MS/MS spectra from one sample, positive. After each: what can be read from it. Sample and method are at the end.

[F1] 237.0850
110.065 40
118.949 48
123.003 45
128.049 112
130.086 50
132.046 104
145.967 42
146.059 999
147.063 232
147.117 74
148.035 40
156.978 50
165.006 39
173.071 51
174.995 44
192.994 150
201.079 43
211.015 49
Tentative composition C11H13N2O4+. This scan alone may not settle the call. Observed at 4.0 min.
Peak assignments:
- m/z 128.049 C9H6N+
- m/z 146.059 C9H8NO+
- m/z 173.071 C10H9N2O+
Structure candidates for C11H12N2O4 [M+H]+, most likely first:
- 3-(3-hydroxy-2-oxo-2,3-dihydro-1H-indol-3-yl)-alanine, NC(CC1(O)C(=O)Nc2ccccc21)C(=O)O: 17%
- Formylkynurenine, NC(CC(=O)c1ccccc1NC=O)C(=O)O: 9%
- not listed: 74%

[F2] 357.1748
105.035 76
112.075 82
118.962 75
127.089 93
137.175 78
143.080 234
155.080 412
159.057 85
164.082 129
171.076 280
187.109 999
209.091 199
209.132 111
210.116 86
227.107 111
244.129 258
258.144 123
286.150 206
Formula: undetermined. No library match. Observed at 4.0 min.

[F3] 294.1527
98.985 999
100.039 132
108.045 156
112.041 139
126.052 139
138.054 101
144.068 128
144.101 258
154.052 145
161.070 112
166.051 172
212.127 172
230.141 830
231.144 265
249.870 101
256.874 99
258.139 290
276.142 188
Tentative composition C12H24NO7+. This scan alone may not settle the call. Observed at 4.2 min.

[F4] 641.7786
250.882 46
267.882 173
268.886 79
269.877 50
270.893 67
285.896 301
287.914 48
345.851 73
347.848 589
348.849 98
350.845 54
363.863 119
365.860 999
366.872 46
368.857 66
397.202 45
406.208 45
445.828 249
Likely inorganic or metal-containing ion. Observed at 4.3 min.

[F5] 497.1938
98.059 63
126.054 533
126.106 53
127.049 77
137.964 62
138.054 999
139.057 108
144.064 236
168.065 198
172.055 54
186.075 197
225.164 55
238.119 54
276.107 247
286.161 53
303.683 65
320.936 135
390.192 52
[M+H]+ of C19H32N2O13; a weak lead is (NAG)(NAM)-None, CC(=O)NC1C(OC2C(CO)OC(O)C(NC(C)=O)C2OC(C)C(=O)O)OC(CO)C(O)C1O or something close to it. Observed at 4.7 min.
Peak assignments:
- m/z 98.059 C5H8NO+
- m/z 126.054 C6H8NO2+
- m/z 127.049 C5H7N2O2+
- m/z 138.054 C7H8NO2+
- m/z 144.064 C6H10NO3+
- m/z 168.065 C8H10NO3+
- m/z 186.075 C8H12NO4+
- m/z 225.164 C17H21+
- m/z 276.107 C11H18NO7+
Structure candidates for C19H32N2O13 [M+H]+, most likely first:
- beta-MurNAc-(1->4)-GlcpNAc, CC(=O)NC1C(O)OC(CO)C(OC2OC(CO)C(O)C(OC(C)C(=O)O)C2NC(C)=O)C1O: 30%
- (NAG)(NAM)-None, CC(=O)NC1C(OC2C(CO)OC(O)C(NC(C)=O)C2OC(C)C(=O)O)OC(CO)C(O)C1O: 14%
- not listed: 56%

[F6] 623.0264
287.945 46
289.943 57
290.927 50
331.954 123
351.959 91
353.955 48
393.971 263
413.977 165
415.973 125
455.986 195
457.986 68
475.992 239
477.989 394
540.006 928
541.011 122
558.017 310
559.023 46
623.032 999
Likely inorganic or metal-containing ion. Observed at 5.3 min.

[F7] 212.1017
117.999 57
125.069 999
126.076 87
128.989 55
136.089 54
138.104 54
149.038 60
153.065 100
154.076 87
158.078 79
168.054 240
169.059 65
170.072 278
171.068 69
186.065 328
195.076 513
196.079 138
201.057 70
Ion C9H14N3O3+, likely [M+H]+ of C9H13N3O3; structure open. This scan alone may not settle the call. Observed at 5.8 min.
Peak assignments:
- m/z 125.069 C6H9N2O+
- m/z 153.065 C7H9N2O2+
- m/z 195.076 C9H11N2O3+

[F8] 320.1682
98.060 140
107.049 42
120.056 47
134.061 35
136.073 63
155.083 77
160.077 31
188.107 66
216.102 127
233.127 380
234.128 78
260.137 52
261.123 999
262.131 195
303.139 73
[M+H]+ of C15H21N5O3; a weak lead is N=C(N)NCCCC1NC(=O)C(Cc2ccc(O)cc2)NC1=O or something close to it. Observed at 6.2 min.
Peak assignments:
- m/z 98.060 C5H8NO+
- m/z 107.049 C7H7O+
- m/z 120.056 C6H6N3+
- m/z 136.073 C3H10N3O3+
- m/z 155.083 C7H11N2O2+
- m/z 188.107 C12H14NO+
- m/z 216.102 C13H14NO2+
- m/z 233.127 C13H17N2O2+
- m/z 260.137 C14H18N3O2+
- m/z 261.123 C14H17N2O3+
- m/z 262.131 C12H16N5O2+
Structure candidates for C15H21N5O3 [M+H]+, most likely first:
- N=C(N)NCCCC1NC(=O)C(Cc2ccc(O)cc2)NC1=O: 66%
- not listed: 34%

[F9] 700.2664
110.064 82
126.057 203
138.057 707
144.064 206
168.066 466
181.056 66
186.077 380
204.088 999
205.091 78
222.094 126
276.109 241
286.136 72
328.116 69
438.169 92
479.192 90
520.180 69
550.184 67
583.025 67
Tentative composition C28H46NO19+. Observed at 6.3 min.
Peak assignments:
- m/z 126.057 C6H8NO2+
- m/z 138.057 C7H8NO2+
- m/z 144.064 C6H10NO3+
- m/z 168.066 C8H10NO3+
- m/z 186.077 C8H12NO4+
- m/z 204.088 C8H14NO5+
- m/z 276.109 C11H18NO7+
- m/z 328.116 C18H18NO5+
- m/z 479.192 C17H35O15+
- m/z 520.180 C25H30NO11+

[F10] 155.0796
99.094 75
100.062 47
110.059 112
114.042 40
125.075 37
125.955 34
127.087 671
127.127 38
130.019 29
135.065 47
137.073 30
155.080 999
Ion C7H11N2O2+, likely [M+H]+ of C7H10N2O2; structure open. Observed at 6.6 min.
Peak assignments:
- m/z 110.059 C6H8NO+
- m/z 127.087 C6H11N2O+
- m/z 137.073 C7H9N2O+
- m/z 155.080 C7H11N2O2+ (precursor)
Structure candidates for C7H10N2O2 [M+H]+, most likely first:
- Cyclo-prolylglycine, O=C1NCC(=O)N2CCCC12: 10%
- not listed: 90%

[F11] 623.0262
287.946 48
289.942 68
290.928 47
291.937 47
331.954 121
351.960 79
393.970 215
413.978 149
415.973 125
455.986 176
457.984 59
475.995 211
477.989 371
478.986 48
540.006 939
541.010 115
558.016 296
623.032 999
Likely inorganic or metal-containing ion. Observed at 7.4 min.

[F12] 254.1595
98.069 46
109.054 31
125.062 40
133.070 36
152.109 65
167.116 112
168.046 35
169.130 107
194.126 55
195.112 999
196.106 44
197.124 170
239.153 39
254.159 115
[M+H]+ of C11H19N5O2; a weak lead is Verpacamide A, NC(N)=NCCCC1NC(=O)C2CCCN2C1=O or something close to it. This scan alone may not settle the call. Observed at 7.6 min.
Peak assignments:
- m/z 195.112 C10H15N2O2+
- m/z 254.159 C11H20N5O2+ (precursor)
Structure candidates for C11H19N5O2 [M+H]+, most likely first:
- Verpacamide A, NC(N)=NCCCC1NC(=O)C2CCCN2C1=O: 56%
- not listed: 44%

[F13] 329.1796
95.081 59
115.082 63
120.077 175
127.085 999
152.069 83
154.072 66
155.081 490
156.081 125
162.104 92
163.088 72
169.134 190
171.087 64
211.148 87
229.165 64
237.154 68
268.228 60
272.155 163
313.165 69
Ion C14H25N4O5+, likely [M+H]+ of C14H24N4O5; structure open. This scan alone may not settle the call. Observed at 7.7 min.
Peak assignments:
- m/z 120.077 C3H10N3O2+
- m/z 127.085 C6H11N2O+
- m/z 154.072 C4H12NO5+
- m/z 155.081 C7H11N2O2+
- m/z 162.104 C9H12N3+
- m/z 163.088 C9H11N2O+
- m/z 169.134 C9H17N2O+
- m/z 171.087 C6H11N4O2+
- m/z 229.165 C10H21N4O2+
- m/z 237.154 C8H21N4O4+
Structure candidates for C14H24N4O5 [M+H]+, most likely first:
- CC(C)C(NC(=O)C1CCCN1C(=O)CN)C(=O)NCC(=O)O (in silico): 12%
- not listed: 88%

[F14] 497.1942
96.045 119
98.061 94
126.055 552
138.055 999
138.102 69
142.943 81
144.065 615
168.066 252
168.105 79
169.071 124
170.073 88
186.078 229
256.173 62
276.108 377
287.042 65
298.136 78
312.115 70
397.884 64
Ion C19H33N2O13+, likely [M+H]+ of C19H32N2O13; structure open. Observed at 7.7 min.
Peak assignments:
- m/z 96.045 C5H6NO+
- m/z 98.061 C5H8NO+
- m/z 126.055 C6H8NO2+
- m/z 138.055 C7H8NO2+
- m/z 144.065 C6H10NO3+
- m/z 168.066 C8H10NO3+
- m/z 186.078 C8H12NO4+
- m/z 276.108 C11H18NO7+
Structure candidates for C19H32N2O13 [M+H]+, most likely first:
- beta-MurNAc-(1->4)-GlcpNAc, CC(=O)NC1C(O)OC(CO)C(OC2OC(CO)C(O)C(OC(C)C(=O)O)C2NC(C)=O)C1O: 21%
- (NAG)(NAM)-None, CC(=O)NC1C(OC2C(CO)OC(O)C(NC(C)=O)C2OC(C)C(=O)O)OC(CO)C(O)C1O: 12%
- CC(=O)NC1C(OC(=O)C(C)OC2C(O)C(CO)OC(O)C2NC(C)=O)OC(CO)C(O)C1O: 4%
- not listed: 63%

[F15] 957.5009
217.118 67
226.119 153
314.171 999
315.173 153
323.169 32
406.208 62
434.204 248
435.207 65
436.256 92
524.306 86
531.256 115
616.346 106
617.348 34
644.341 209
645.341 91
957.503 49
Ion C45H69N10O13+, likely [M+H]+ of C45H68N10O13; structure open. Observed at 9.0 min.
Peak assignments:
- m/z 226.119 C10H16N3O3+
- m/z 957.503 C45H69N10O13+ (precursor)

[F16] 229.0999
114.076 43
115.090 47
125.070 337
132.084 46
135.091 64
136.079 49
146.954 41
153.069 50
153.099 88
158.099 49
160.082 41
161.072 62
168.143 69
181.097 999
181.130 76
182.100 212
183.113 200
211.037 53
Tentative composition C10H17N2O2S+. Observed at 9.1 min.
Peak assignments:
- m/z 125.070 C6H9N2O+
- m/z 132.084 C6H14NS+
- m/z 135.091 C8H11N2+
- m/z 136.079 C5H14NOS+
- m/z 153.069 C4H13N2O2S+
- m/z 158.099 C8H16NS+
- m/z 161.072 C9H9N2O+
- m/z 181.097 C9H13N2O2+
- m/z 183.113 C9H15N2O2+
Structure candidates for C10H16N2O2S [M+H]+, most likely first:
- cyclo(methionylpropyl), CSCCC1NC(=O)C2CCCN2C1=O: 38%
- not listed: 62%

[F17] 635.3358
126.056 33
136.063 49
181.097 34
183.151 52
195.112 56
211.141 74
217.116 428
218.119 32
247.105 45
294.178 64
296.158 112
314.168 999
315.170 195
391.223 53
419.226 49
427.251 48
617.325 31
Ion C30H47N6O9+, likely [M+H]+ of C30H46N6O9; structure open. Observed at 9.1 min.
Peak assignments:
- m/z 136.063 C5H6N5+
- m/z 195.112 C10H15N2O2+
- m/z 211.141 C6H19N4O4+
Structure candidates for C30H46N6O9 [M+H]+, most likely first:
- CC(C)CC(NC(=O)C1CCCN1C(=O)C1CCC(=O)N1)C(=O)N1CCCC1C(=O)N1CCCC1C(=O)NC(C(=O)O)C(C)O (in silico): 13%
- CCC(C)C(NC(=O)C1CCCN1C(=O)C1CCC(=O)N1)C(=O)N1CCCC1C(=O)N1CCCC1C(=O)NC(C(=O)O)C(C)O (in silico): 3%
- not listed: 84%

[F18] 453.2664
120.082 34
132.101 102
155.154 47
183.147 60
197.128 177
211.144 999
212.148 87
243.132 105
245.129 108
Tentative composition C22H37N4O6+. Observed at 9.3 min.
Peak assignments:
- m/z 132.101 C6H14NO2+
- m/z 155.154 C9H19N2+
- m/z 183.147 C10H19N2O+
- m/z 197.128 C10H17N2O2+
- m/z 211.144 C11H19N2O2+
- m/z 245.129 C14H17N2O2+

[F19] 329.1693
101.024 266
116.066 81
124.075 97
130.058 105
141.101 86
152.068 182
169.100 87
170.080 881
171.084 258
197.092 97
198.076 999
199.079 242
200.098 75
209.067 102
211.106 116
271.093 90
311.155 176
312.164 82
Formula: undetermined. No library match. Observed at 9.5 min.

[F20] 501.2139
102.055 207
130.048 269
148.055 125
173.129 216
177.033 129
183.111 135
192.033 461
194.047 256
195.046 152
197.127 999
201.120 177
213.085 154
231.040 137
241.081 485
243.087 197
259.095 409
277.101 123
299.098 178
Ion C21H33N4O10+, likely [M+H]+ of C21H32N4O10; structure open. This scan alone may not settle the call. Observed at 9.5 min.
Peak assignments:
- m/z 102.055 C4H8NO2+
- m/z 173.129 C8H17N2O2+
- m/z 183.111 C9H15N2O2+
- m/z 197.127 C10H17N2O2+
- m/z 231.040 C11H7N2O4+
Structure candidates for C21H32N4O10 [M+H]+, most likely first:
- CC(C)CC(NC(=O)C1CCC(=O)N1)C(=O)NC(CCC(=O)O)C(=O)NC(CCC(=O)O)C(=O)O (in silico): 6%
- CCC(C)C(NC(=O)C1CCC(=O)N1)C(=O)NC(CCC(=O)O)C(=O)NC(CCC(=O)O)C(=O)O (in silico): 5%
- not listed: 89%

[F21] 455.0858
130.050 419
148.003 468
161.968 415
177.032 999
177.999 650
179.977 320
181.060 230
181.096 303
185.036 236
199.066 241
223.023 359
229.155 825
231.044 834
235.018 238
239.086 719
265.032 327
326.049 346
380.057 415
Neutral losses: C2H5NO2 to 380.057. Candidate ion formulas, none certain: C17H19N4O9S+ (score 0.20, explains 100%). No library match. Observed at 9.5 min.

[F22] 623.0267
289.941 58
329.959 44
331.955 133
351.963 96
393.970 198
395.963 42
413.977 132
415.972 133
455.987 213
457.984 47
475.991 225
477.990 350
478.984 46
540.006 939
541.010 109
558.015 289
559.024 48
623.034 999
Likely inorganic or metal-containing ion. Observed at 9.5 min.

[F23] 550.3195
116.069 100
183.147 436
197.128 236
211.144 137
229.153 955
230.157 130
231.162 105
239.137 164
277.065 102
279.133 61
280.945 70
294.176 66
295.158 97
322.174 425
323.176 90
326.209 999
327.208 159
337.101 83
Tentative composition C27H44N5O7+. This scan alone may not settle the call. Observed at 9.6 min.
Peak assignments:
- m/z 197.128 C10H17N2O2+
- m/z 211.144 C11H19N2O2+
- m/z 229.153 C11H21N2O3+
- m/z 279.133 C14H19N2O4+
- m/z 294.176 C10H24N5O5+
- m/z 337.101 C15H17N2O7+

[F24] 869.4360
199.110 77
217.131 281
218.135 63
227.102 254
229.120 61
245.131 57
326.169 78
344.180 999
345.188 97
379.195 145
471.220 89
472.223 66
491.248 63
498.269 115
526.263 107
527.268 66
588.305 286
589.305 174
Tentative composition C42H61N8O12+. Observed at 9.6 min.

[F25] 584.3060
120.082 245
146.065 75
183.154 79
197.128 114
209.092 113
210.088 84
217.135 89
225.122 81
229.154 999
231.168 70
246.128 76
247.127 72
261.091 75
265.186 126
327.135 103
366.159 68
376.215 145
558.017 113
Ion C30H42N5O7+, likely [M+H]+ of C30H41N5O7; structure open. This scan alone may not settle the call. Observed at 9.7 min.
Peak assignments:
- m/z 120.082 C8H10N+
- m/z 197.128 C10H17N2O2+
- m/z 209.092 C10H13N2O3+
- m/z 210.088 C9H12N3O3+
- m/z 217.135 C13H17N2O+
- m/z 229.154 C11H21N2O3+
- m/z 231.168 C11H23N2O3+
- m/z 246.128 C18H16N+
- m/z 247.127 C10H19N2O5+
- m/z 261.091 C18H13O2+
- m/z 265.186 C10H25N4O4+
- m/z 327.135 C18H19N2O4+
- m/z 366.159 C19H20N5O3+

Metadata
Study organism: Colostethus panamansis
Acquired on: maXis
Sample metadata: setting: ventral skin; medium: R2A broth; extract: ethyl acetate
Project: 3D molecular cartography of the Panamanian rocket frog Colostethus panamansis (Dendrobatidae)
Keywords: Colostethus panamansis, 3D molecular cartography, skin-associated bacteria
